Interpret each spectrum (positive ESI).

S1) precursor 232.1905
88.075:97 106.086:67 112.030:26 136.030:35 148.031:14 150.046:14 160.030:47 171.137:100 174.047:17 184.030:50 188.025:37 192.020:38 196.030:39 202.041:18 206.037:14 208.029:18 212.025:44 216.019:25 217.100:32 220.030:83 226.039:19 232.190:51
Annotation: Ion C12H26NO3+, likely [M+H]+ of C12H25NO3; structure open. RT 343 s.

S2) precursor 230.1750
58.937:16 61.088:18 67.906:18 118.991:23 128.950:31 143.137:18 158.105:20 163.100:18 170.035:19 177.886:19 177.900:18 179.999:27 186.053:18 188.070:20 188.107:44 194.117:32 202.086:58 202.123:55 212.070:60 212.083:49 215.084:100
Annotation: Ion formula probably C12H24NO3+. A better scan would help confirm this. RT 345 s.

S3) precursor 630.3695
87.044:15[C4H7O2+] 89.059:89[C4H9O2+] 107.070:9[C4H11O3+] 117.054:2 130.086:3 131.070:6[C6H11O3+] 133.085:100[C6H13O3+] 149.116:2 155.070:2 167.069:2 175.096:4[C8H15O4+] 177.111:22[C8H17O4+] 199.095:7[C10H15O4+] 221.137:3 243.122:3
Annotation: Ion formula probably C28H56NO14+. RT 347 s.

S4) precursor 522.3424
56.037:3 58.038:5 89.059:2 107.025:1 110.096:14[C7H12N+] 117.054:6[C5H9O3+] 123.080:2 124.075:2 133.085:2 151.051:2 314.209:3 340.189:2 358.199:10 359.210:4 430.331:2 448.340:13[C27H46NO4+ (loss of C2H2O3)] 476.332:1 486.113:3 486.321:11 504.213:2 504.331:63[C29H46NO6+ (loss of H2O)] 522.342:100[precursor]
Annotation: Ion C29H48NO7+, likely [M+H]+ of C29H47NO7; structure open. A better scan would help confirm this. RT 347 s.

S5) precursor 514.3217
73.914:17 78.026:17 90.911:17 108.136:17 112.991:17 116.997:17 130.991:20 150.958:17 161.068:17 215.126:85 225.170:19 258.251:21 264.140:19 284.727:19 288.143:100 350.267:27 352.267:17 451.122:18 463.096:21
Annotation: Ion formula probably C23H48NO11+. A better scan would help confirm this. RT 350 s.

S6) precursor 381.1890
59.049:27[C3H7O+] 103.075:16[C5H11O2+] 131.070:100[C6H11O3+] 153.090:5[C9H13O2+] 165.090:5[C10H13O2+] 215.107:5 231.138:6[C15H19O2+ (loss of C3H11NaO5)] 281.152:5 283.132:14 285.147:6[C18H21O3+ (loss of H9NaO4)] 299.163:7 303.153:9 317.171:11[C17H26NaO4+ (loss of CH2O2 + H2O)] 321.169:7[C18H25O5+ (loss of H5NaO2)] 327.156:5 335.190:5 339.159:5 345.172:8 353.171:6 363.132:8 363.181:8 381.188:94[precursor]
Annotation: Ion C18H30NaO7+, likely [M+Na]+ of C18H30O7; structure open. A better scan would help confirm this. RT 354 s.

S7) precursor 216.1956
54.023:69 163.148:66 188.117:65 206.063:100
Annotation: Ion formula C12H26NO2+; adduct and structure open. RT 357 s.

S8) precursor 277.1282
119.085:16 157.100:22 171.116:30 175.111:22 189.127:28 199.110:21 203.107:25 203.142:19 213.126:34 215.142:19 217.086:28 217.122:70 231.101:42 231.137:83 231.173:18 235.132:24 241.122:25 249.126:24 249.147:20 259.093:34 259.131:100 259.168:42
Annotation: Ion formula probably C12H21O7+. A better scan would help confirm this. RT 364 s.

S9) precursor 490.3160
110.096:56[C7H12N+] 111.099:4 416.315:14[C26H42NO3+ (loss of C2H2O3)] 417.318:4 444.310:1 454.294:3[C28H40NO4+ (loss of 2 H2O)] 462.320:3[C27H44NO5+ (loss of CO)] 463.322:1 472.305:60[C28H42NO5+ (loss of H2O)] 473.308:20 490.315:100[precursor]
Annotation: Ion formula probably C28H44NO6+. RT 365 s.
Structure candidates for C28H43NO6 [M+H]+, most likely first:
Borrelidin, CC1CC(C)CC(C)C(O)C(C#N)=CC=CCC(C2CCCC2C(=O)O)OC(=O)CC(O)C(C)C1 (18%)
none of these (82%)

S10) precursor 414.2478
107.085:10[C8H11+] 123.104:47 134.096:10[C9H12N+] 136.111:65[C9H14N+] 142.123:9 154.122:18[C9H16NO+] 170.117:35[C9H16NO2+] 204.174:13[C14H22N+] 227.126:19[C12H19O4+ (loss of C9H17NO3)] 240.173:11 250.178:12[C15H24NO2+ (loss of C6H12O5)] 268.205:100[C19H26N+ (loss of C2H10O7)] 286.215:62[C19H28NO+ (loss of C2H8O6)] 350.179:10 360.251:35 368.187:15 378.176:10 378.264:52 386.163:11 396.110:25 396.183:23 396.295:11
Annotation: Ion formula probably C21H36NO7+. A better scan would help confirm this. RT 371 s.

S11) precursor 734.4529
89.059:18[C4H9O2+] 125.096:2 133.085:17[C6H13O3+] 177.111:3 197.116:2 215.127:100[C11H19O4+] 241.142:6[C13H21O4+] 259.153:23[C13H23O5+] 303.179:16[C15H27O6+] 347.207:4
Annotation: Ion C33H68NO16+, likely [M+NH4]+ of C33H64O16; structure open. RT 375 s.

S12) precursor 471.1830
195.062:21[C8H12NaO4+] 213.073:20[C8H14NaO5+] 281.098:77[C12H18NaO6+ (loss of C8H14O5)] 299.109:55[C12H20NaO7+ (loss of C8H12O4)] 365.172:2 367.135:42[C16H24NaO8+ (loss of C4H8O3)] 385.145:36[C16H26NaO9+ (loss of C4H6O2)] 453.185:2 453.225:2 471.182:100[precursor]
Annotation: Likely CC(O)CC(=O)OC(C)CC(=O)OC(C)CC(=O)OC(C)CC(=O)OC(C)CC(=O)O (C20H32O11, [M+Na]+). RT 380 s.
Structure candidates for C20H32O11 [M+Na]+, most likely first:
CC(O)CC(=O)OC(C)CC(=O)OC(C)CC(=O)OC(C)CC(=O)OC(C)CC(=O)O (77%)
none of these (23%)

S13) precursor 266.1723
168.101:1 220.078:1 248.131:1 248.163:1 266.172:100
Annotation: Ion formula probably C13H25NNaO3+. Another ion of the same compound would help confirm this. RT 385 s.

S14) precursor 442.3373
57.033:6[C3H5O+] 59.049:53[C3H7O+] 99.080:5[C6H11O+] 101.095:5[C6H13O+] 104.107:2 115.074:10[C6H11O2+] 117.054:4[C5H9O3+] 117.090:100[C6H13O2+] 131.069:2 135.101:4 135.116:3 143.107:4 150.090:4 175.132:20[C9H19O3+] 233.174:7[C12H25O4+] 251.185:2 394.469:2 396.178:4 406.210:3 424.170:4 424.211:5 431.993:4
Annotation: Likely PPG (7), CC(O)COC(C)COC(C)COC(C)COC(C)COC(C)COC(C)CO (C21H44O8, [M+NH4]+). Class: Organooxygen compounds. RT 389 s.
Structure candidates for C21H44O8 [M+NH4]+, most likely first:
PPG (7), CC(O)COC(C)COC(C)COC(C)COC(C)COC(C)COC(C)CO (83%)
CC(O)COCC(C)OCC(C)OCC(C)OCC(C)OCC(C)OCC(C)O (3%)
none of these (14%)

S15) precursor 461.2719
389.250:27[C18H38NaO7+ (loss of C3H4O2)] 390.253:3 461.271:100[precursor]
Annotation: [M+Na]+ of C21H42O9; a weak lead is CCCCCCOCCOCCOCCOCCOCCOCCOCCC(=O)O or something close to it. Class: Carboxylic acids and derivatives. RT 391 s.
Structure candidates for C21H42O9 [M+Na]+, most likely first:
CCCCCCOCCOCCOCCOCCOCCOCCOCCC(=O)O (38%)
CC(O)COC(C)COC(C)COC(C)COC(C)COC(C)COCCC(=O)O (17%)
CC(O)COC(C)COC(C)COC(C)COC(C)COC(C)COC(C)C(=O)O (in silico) (3%)
none of these (42%)

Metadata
Source given for the study: environmental samples
Mass spectrometer: LTQ Orbitrap Elite
Study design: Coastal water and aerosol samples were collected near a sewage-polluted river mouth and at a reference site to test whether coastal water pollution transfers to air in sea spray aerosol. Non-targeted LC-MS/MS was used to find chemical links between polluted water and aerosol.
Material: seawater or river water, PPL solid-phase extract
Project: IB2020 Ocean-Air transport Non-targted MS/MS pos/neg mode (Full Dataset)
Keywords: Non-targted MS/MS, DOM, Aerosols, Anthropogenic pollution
